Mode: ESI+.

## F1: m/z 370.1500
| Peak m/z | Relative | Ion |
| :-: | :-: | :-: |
| 73.0472 | 33 |  |
| 89.0597 | 73 | C4H9O2+ |
| 91.0575 | 100 |  |
| 133.0859 | 41 | C6H13O3+ |
| 169.1100 | 13 |  |
| 177.1121 | 8 | C8H17O4+ |
| 262.1434 | 15 | C15H20NO3+ |
| 264.1591 | 12 | C15H22NO3+ |
| 285.0086 | 52 |  |
| 308.1490 | 14 | C16H22NO5+ loss of CH2O3 |
| 326.1594 | 70 | C16H24NO6+ loss of CO2 |
| 327.1623 | 17 |  |
| 355.0704 | 35 |  |
| 370.1519 | 27 | C17H24NO8+ precursor |
Which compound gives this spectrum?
Best ion formula, uncertain: C17H24NO8+. This spectrum alone may not be enough to confirm it. (p = 0.57). tR 1.2 min.

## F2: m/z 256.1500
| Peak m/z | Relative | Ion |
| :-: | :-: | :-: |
| 84.9599 | 28 |  |
| 89.0598 | 80 | C4H9O2+ |
| 109.1012 | 9 | C8H13+ |
| 133.0859 | 47 | C6H13O3+ |
| 140.0682 | 100 | C5H11NNaO2+ |
| 149.0599 | 9 |  |
| 158.9277 | 17 |  |
| 186.9228 | 8 |  |
| 204.9327 | 20 |  |
| 213.9231 | 21 |  |
| 232.9286 | 43 |  |
| 239.1489 | 47 |  |
| 240.1521 | 7 |  |
| 250.9385 | 23 |  |
Identity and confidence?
Best ion formula, uncertain: C11H23NNaO4+. This ion alone may not settle the call. (p = 0.76). tR 1.2 min.

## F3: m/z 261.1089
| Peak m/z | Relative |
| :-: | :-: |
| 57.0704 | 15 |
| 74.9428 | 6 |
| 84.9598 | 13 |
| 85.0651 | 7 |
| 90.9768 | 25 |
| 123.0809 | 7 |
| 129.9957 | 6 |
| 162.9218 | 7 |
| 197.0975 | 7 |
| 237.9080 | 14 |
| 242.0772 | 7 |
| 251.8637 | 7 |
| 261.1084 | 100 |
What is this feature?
Best ion formula, uncertain: C13H18NaO4+. A better scan would help confirm this. tR 1.2 min.

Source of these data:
Source: Homo sapiens
Acquired on: Q Exactive
Run type: standard
Extract: ethanol-water (9:1)
Method: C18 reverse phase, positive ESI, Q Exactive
Keywords: SEED, untargeted metabolomics, fecal
Repository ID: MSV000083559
